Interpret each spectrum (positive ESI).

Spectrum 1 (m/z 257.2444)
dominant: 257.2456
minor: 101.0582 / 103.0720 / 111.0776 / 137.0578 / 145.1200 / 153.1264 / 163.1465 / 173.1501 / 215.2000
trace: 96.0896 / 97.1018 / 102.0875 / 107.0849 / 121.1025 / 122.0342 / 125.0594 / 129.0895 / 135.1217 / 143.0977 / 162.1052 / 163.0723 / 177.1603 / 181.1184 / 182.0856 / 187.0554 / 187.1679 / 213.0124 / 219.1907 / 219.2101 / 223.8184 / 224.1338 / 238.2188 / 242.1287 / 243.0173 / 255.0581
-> Ion formula C16H33O2+; adduct and structure open. This scan alone may not settle the call. Observed at 138 s.

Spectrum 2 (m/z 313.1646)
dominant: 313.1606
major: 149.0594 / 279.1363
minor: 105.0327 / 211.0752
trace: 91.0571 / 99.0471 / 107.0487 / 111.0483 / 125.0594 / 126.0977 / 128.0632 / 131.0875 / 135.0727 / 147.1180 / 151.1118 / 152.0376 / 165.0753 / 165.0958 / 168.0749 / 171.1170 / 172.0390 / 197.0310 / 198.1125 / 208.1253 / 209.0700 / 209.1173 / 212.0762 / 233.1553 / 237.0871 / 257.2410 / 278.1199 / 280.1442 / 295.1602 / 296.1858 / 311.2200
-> Tentative composition C14H26NaO6+. Another ion of the same compound would help confirm this. Observed at 203 s.

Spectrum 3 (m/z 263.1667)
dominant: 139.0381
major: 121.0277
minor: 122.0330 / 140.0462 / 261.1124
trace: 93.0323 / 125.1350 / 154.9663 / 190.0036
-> Main product ions: 139.0381 C7H7O3+, 121.0277 C7H5O2+, 93.0323 C6H5O+. [M+H]+ of C16H22O3; best candidate, uncertain: Homosalate, CC1CC(OC(=O)c2ccccc2O)CC(C)(C)C1. (p = 0.55). Observed at 444 s.
Possible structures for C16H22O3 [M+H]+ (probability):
  Homosalate, CC1CC(OC(=O)c2ccccc2O)CC(C)(C)C1: 0.55
  [(E)-non-6-enyl] 4-hydroxybenzoate, CCC=CCCCCCOC(=O)c1ccc(O)cc1: 0.20
  none of these: 0.25

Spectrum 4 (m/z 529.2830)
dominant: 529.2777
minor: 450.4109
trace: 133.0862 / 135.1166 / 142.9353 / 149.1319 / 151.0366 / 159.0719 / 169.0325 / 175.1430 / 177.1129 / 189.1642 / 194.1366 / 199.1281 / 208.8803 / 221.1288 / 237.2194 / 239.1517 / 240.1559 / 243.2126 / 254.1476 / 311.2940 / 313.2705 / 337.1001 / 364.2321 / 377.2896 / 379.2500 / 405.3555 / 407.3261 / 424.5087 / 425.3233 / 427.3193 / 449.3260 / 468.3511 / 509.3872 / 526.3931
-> Neutral losses: SO3 to 449.3260. Tentative composition C27H45O8S+. This spectrum alone may not be enough to confirm it. Observed at 476 s.

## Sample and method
Organism: Homo sapiens
Acquired on: maXis
Sample metadata: material: skin swab
Project: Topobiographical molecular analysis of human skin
